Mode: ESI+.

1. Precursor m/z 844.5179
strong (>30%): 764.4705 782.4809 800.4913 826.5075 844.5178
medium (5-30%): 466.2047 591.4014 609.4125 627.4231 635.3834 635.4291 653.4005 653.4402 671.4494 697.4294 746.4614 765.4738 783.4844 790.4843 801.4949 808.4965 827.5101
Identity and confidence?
Tentative composition C45H75NNaO12+. Confidence 0.54. Retention time: 453 s.
Peak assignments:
  466.2047 C21H33NNaO9+
  591.4014 C36H56NaO5+
  609.4125 C36H58NaO6+
  635.4291 C38H60NaO6+
  653.4005 C37H58NaO8+
  697.4294 C39H62NaO9+
  826.5075 C45H73NNaO11+ (H2O lost)
  844.5178 precursor

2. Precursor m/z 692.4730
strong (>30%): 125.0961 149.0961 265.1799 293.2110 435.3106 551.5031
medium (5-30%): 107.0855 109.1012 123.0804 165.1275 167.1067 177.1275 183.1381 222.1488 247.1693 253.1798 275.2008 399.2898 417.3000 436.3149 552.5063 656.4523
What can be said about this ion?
Tentative composition C39H66NO9+. Confidence 0.60. Retention time: 455 s.
Peak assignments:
  107.0855 C8H11+
  109.1012 C8H13+
  123.0804 C8H11O+
  125.0961 C8H13O+
  149.0961 C10H13O+
  165.1275 C11H17O+
  167.1067 C10H15O2+
  177.1275 C12H17O+
  183.1381 C11H19O2+
  222.1488 C13H20NO2+
  247.1693 C16H23O2+
  253.1798 C15H25O3+
  265.1799 C16H25O3+
  275.2008 C18H27O2+
  293.2110 C18H29O3+
  399.2898 C26H39O3+
  417.3000 C26H41O4+
  435.3106 C26H43O5+
  656.4523 C39H62NO7+ (2 H2O lost)

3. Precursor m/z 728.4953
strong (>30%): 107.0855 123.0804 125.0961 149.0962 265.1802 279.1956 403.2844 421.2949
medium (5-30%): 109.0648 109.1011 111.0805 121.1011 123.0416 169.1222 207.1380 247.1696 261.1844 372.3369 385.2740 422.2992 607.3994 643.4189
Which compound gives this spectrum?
Low-mass fragments fit 169.1222 C10H17O2+, 149.0962 C10H13O+, 125.0961 C8H13O+, 123.0804 C8H11O+, 121.1011 C9H13+, 111.0805 C7H11O+, 109.1011 C8H13+, 109.0648 C7H9O+, 107.0855 C8H11+. No formula scored well. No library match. Retention time: 438 s.

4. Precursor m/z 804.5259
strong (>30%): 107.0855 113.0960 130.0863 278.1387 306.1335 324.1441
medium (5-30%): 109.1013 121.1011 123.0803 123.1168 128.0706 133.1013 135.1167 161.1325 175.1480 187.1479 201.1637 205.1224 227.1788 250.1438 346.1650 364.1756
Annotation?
Tentative composition C45H74NO11+. Confidence 0.59. Retention time: 444 s.
Peak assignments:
  107.0855 C8H11+
  109.1013 C8H13+
  113.0960 C7H13O+
  121.1011 C9H13+
  123.0803 C8H11O+
  123.1168 C9H15+
  128.0706 C6H10NO2+
  130.0863 C6H12NO2+
  133.1013 C10H13+
  135.1167 C10H15+
  161.1325 C12H17+
  175.1480 C13H19+
  187.1479 C14H19+
  201.1637 C15H21+
  205.1224 C13H17O2+
  227.1788 C17H23+
  250.1438 C14H20NO3+
  278.1387 C15H20NO4+
  306.1335 C16H20NO5+
  324.1441 C16H22NO6+
  346.1650 C19H24NO5+
  364.1756 C19H26NO6+

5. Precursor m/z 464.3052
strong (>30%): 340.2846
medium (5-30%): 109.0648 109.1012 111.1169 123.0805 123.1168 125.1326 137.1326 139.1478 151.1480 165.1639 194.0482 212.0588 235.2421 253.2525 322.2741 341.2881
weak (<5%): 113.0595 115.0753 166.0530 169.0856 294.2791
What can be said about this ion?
Low-mass fragments fit 165.1639 C12H21+, 151.1480 C11H19+, 139.1478 C10H19+, 137.1326 C10H17+, 125.1326 C9H17+, 123.1168 C9H15+, 123.0805 C8H11O+, 111.1169 C8H15+, 109.1012 C8H13+, 109.0648 C7H9O+. No formula scored well. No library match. Retention time: 447 s.

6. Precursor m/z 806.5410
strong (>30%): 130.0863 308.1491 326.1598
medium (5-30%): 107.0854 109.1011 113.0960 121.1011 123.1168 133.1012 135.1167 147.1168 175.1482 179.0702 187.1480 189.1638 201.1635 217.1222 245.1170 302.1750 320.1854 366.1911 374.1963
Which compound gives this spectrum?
Tentative composition C45H76NO11+. Confidence 0.62. Retention time: 423 s.
Peak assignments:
  107.0854 C8H11+
  109.1011 C8H13+
  113.0960 C7H13O+
  121.1011 C9H13+
  123.1168 C9H15+
  133.1012 C10H13+
  135.1167 C10H15+
  147.1168 C11H15+
  175.1482 C13H19+
  179.0702 C10H11O3+
  187.1480 C14H19+
  189.1638 C14H21+
  201.1635 C15H21+
  217.1222 C14H17O2+
  245.1170 C15H17O3+
  302.1750 C18H24NO3+
  308.1491 C16H22NO5+
  320.1854 C18H26NO4+
  326.1598 C16H24NO6+
  366.1911 C19H28NO6+
  374.1963 C21H28NO5+

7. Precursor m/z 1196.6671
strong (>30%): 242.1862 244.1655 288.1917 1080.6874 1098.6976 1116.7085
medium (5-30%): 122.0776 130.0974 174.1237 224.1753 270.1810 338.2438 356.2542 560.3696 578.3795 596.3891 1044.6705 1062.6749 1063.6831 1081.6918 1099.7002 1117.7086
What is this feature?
Losses from the precursor: SO3 to 1116.7085. Low-mass fragments fit 174.1237 C7H16N3O2+, 130.0974 C5H12N3O+. No formula scored well. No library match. Retention time: 432 s.

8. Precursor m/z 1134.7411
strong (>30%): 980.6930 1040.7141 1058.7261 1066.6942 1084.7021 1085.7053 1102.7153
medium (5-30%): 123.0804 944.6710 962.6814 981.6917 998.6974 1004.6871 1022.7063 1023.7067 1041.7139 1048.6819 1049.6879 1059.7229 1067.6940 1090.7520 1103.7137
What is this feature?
Losses from the precursor: CH4O to 1102.7153. Low-mass fragments fit 123.0804 C8H11O+. No formula scored well. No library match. Retention time: 429 s.

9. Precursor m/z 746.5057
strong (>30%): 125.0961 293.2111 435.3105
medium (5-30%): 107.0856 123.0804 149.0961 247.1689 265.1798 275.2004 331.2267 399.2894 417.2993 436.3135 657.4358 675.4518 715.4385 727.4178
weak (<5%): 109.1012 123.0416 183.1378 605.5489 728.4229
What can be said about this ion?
Low-mass fragments fit 149.0961 C10H13O+, 125.0961 C8H13O+, 123.0804 C8H11O+, 107.0856 C8H11+. No formula scored well. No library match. Retention time: 451 s.

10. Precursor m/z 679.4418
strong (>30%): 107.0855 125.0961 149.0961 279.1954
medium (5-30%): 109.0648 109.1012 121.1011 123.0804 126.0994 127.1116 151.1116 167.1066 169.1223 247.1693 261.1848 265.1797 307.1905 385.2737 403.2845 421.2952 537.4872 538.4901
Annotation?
Tentative composition C38H63O10+. Confidence 0.76. Retention time: 453 s.
Candidates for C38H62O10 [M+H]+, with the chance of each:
  C=C(C)C(O)C(O)CC(C)C1CCC23CC12CCC1C2(C)CCC(OC(C)=O)C(C)(C)C2CC(OC2OC(CO)C(O)C(O)C2O)C13C, p=15%
  none of these, p=85%
Peak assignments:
  107.0855 C8H11+
  109.0648 C7H9O+
  109.1012 C8H13+
  121.1011 C9H13+
  123.0804 C8H11O+
  125.0961 C8H13O+
  127.1116 C8H15O+
  149.0961 C10H13O+
  151.1116 C10H15O+
  167.1066 C10H15O2+
  169.1223 C10H17O2+
  247.1693 C16H23O2+
  261.1848 C17H25O2+
  265.1797 C16H25O3+
  279.1954 C17H27O3+
  307.1905 C18H27O4+
  385.2737 C25H37O3+
  403.2845 C25H39O4+
  421.2952 C25H41O5+

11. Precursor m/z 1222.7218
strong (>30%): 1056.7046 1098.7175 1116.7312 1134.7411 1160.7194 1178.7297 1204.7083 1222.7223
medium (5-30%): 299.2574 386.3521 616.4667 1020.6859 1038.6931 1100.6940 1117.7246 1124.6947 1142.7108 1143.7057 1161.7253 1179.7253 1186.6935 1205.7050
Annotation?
Losses from the precursor: CO2 to 1178.7297. No formula scored well. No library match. Retention time: 426 s.

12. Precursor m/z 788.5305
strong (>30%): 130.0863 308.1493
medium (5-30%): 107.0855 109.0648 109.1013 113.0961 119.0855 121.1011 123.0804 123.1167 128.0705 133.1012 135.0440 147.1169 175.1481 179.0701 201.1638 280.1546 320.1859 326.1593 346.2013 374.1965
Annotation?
Tentative composition C45H74NO10+. Confidence 0.63. Retention time: 425 s.
Peak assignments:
  107.0855 C8H11+
  109.0648 C7H9O+
  109.1013 C8H13+
  113.0961 C7H13O+
  119.0855 C9H11+
  121.1011 C9H13+
  123.0804 C8H11O+
  123.1167 C9H15+
  128.0705 C6H10NO2+
  130.0863 C6H12NO2+
  133.1012 C10H13+
  135.0440 C8H7O2+
  147.1169 C11H15+
  175.1481 C13H19+
  179.0701 C10H11O3+
  201.1638 C15H21+
  280.1546 C15H22NO4+
  308.1493 C16H22NO5+
  320.1859 C18H26NO4+
  326.1593 C16H24NO6+
  346.2013 C20H28NO4+
  374.1965 C21H28NO5+

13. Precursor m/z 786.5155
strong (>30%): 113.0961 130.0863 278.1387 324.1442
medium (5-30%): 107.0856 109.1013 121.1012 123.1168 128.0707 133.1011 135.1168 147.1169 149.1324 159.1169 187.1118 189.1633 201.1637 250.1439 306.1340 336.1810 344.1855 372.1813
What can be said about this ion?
Low-mass fragments fit 159.1169 C12H15+, 149.1324 C11H17+, 147.1169 C11H15+, 135.1168 C10H15+, 133.1011 C10H13+, 130.0863 C6H12NO2+, 128.0707 C6H10NO2+, 123.1168 C9H15+, 121.1012 C9H13+, 113.0961 C7H13O+, 109.1013 C8H13+, 107.0856 C8H11+. No formula scored well. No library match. Retention time: 452 s.

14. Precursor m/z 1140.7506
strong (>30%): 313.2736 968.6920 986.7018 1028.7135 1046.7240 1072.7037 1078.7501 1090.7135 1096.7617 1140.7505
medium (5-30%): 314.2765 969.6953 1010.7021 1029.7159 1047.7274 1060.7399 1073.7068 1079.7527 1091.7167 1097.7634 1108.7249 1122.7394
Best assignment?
[M+H]+ of C60H105N3O17; a weak lead is CN=C(N)NCCCC=CCCCC(C)CC(C)C1OC(=O)C(C)C(O)C=CC(C)C(O)CC(O)C(C)C(O)CCC(C)C(O)CC2(OC)CC(O)CC(CC(OC(=O)CC(=O)O)CC(O)CC(O)C(C)C(O)C=CC=CC1C)O2 or something close to it. Confidence 0.52. Retention time: 422 s.
Candidates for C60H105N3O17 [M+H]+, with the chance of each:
  CN=C(N)NCCCC=CCCCC(C)CC(C)C1OC(=O)C(C)C(O)C=CC(C)C(O)CC(O)C(C)C(O)CCC(C)C(O)CC2(OC)CC(O)CC(CC(OC(=O)CC(=O)O)CC(O)CC(O)C(C)C(O)C=CC=CC1C)O2, p=10%
  none of these, p=90%
Peak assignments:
  313.2736 C19H37O3+
  986.7018 C56H96N3O11+
  1010.7021 C58H96N3O11+
  1028.7135 C58H98N3O12+
  1046.7240 C58H100N3O13+ (C2H6O4 lost)
  1060.7399 C59H102N3O13+ (CH4O4 lost)
  1072.7037 C59H98N3O14+ (CH8O3 lost)
  1078.7501 C59H104N3O14+ (CH2O3 lost)
  1090.7135 C59H100N3O15+ (CH6O2 lost)
  1096.7617 C59H106N3O15+ (CO2 lost)
  1108.7249 C59H102N3O16+ (CH4O lost)
  1122.7394 C60H104N3O16+ (H2O lost)
  1140.7505 precursor

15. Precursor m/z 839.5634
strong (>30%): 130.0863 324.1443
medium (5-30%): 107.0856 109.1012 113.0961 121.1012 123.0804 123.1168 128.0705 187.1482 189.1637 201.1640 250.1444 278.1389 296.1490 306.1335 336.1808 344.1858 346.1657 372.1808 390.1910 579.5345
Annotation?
Low-mass fragments fit 130.0863 C6H12NO2+, 128.0705 C6H10NO2+, 123.1168 C9H15+, 123.0804 C8H11O+, 121.1012 C9H13+, 113.0961 C7H13O+, 109.1012 C8H13+, 107.0856 C8H11+. No formula scored well. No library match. Retention time: 454 s.

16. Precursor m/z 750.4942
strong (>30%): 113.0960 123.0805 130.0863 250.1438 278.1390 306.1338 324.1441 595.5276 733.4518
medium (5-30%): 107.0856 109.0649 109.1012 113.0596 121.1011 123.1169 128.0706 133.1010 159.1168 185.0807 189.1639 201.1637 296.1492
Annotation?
Tentative composition C45H68NO8+. Confidence 0.65. Retention time: 452 s.
Peak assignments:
  107.0856 C8H11+
  109.0649 C7H9O+
  109.1012 C8H13+
  113.0596 C6H9O2+
  113.0960 C7H13O+
  121.1011 C9H13+
  123.0805 C8H11O+
  123.1169 C9H15+
  128.0706 C6H10NO2+
  130.0863 C6H12NO2+
  133.1010 C10H13+
  159.1168 C12H15+
  185.0807 C9H13O4+
  189.1639 C14H21+
  201.1637 C15H21+
  250.1438 C14H20NO3+
  278.1390 C15H20NO4+
  296.1492 C15H22NO5+
  306.1338 C16H20NO5+
  324.1441 C16H22NO6+

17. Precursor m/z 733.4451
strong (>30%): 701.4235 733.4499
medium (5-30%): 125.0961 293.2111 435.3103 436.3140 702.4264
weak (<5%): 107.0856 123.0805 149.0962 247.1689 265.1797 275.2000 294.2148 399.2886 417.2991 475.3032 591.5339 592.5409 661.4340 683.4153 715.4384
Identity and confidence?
Low-mass fragments fit 149.0962 C10H13O+, 125.0961 C8H13O+. No formula scored well. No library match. Retention time: 438 s.

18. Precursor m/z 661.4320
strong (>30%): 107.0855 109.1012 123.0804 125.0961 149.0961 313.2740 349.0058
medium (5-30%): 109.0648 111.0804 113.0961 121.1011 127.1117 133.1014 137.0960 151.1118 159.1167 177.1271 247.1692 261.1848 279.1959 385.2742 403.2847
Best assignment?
Low-mass fragments fit 159.1167 C12H15+, 151.1118 C10H15O+, 149.0961 C10H13O+, 137.0960 C9H13O+, 133.1014 C10H13+, 127.1117 C8H15O+, 125.0961 C8H13O+, 123.0804 C8H11O+, 121.1011 C9H13+, 113.0961 C7H13O+, 111.0804 C7H11O+, 109.1012 C8H13+, 109.0648 C7H9O+, 107.0855 C8H11+. No formula scored well. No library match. Retention time: 439 s.

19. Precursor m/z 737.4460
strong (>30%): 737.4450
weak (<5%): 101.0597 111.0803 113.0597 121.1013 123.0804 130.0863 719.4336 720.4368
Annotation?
Tentative composition C40H65O12+. Retention time: 437 s.

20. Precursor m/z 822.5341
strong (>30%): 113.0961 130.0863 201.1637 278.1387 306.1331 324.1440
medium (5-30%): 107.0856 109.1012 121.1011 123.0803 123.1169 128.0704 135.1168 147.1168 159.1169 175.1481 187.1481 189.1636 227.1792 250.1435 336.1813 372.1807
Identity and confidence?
Tentative composition C45H76NO12+. Confidence 0.54. Retention time: 430 s.
Candidates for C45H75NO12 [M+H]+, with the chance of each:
  Meridamycin, CCC1=CCC(C(C)=CC(C)C(C)O)OC(=O)C2CCCCN2C(=O)C(=O)C2(O)OC(CCC2C)CC(O)C(C)C(O)CC(O)CC(O)C(C)=CC(C)CC(C)C1O, p=15%
  none of these, p=85%
Peak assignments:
  107.0856 C8H11+
  109.1012 C8H13+
  113.0961 C7H13O+
  121.1011 C9H13+
  123.0803 C8H11O+
  123.1169 C9H15+
  128.0704 C6H10NO2+
  130.0863 C6H12NO2+
  135.1168 C10H15+
  147.1168 C11H15+
  159.1169 C12H15+
  175.1481 C13H19+
  187.1481 C14H19+
  189.1636 C14H21+
  201.1637 C15H21+
  227.1792 C17H23+
  250.1435 C14H20NO3+
  278.1387 C15H20NO4+
  306.1331 C16H20NO5+
  324.1440 C16H22NO6+
  336.1813 C18H26NO5+
  372.1807 C21H26NO5+

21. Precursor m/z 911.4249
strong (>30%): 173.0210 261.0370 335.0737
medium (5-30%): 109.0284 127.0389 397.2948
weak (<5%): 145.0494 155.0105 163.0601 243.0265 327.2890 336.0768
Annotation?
Tentative composition C38H72O22P+. Confidence 0.68. Retention time: 425 s.
Candidates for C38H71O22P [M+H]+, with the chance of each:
  LPIM2(17:0/0:0), CCCCCCCCCCCCCCCCC(=O)OCC(O)COP(=O)(O)OC1C(OC2OC(CO)C(O)C(O)C2O)C(O)C(O)C(O)C1OC1OC(CO)C(O)C(O)C1O, p=44%
  none of these, p=56%
Peak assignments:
  109.0284 C6H5O2+
  127.0389 C6H7O3+
  163.0601 C6H11O5+
  173.0210 C3H10O6P+
  261.0370 C6H14O9P+
  335.0737 C9H20O11P+
  397.2948 C23H41O5+

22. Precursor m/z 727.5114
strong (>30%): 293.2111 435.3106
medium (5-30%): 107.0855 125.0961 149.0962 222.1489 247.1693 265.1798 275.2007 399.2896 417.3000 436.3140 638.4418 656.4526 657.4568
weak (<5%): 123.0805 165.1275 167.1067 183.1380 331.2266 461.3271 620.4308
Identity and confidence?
Low-mass fragments fit 149.0962 C10H13O+, 125.0961 C8H13O+, 107.0855 C8H11+. No formula scored well. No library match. Retention time: 454 s.

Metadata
Source: Streptomyces sp.
Acquired on: Q Exactive
Extract: methanol
Time: 14 days
Material: culture extract
Medium: ISP-2 agar
Method: C18 reversed phase, positive mode DDA, Q Exactive
Data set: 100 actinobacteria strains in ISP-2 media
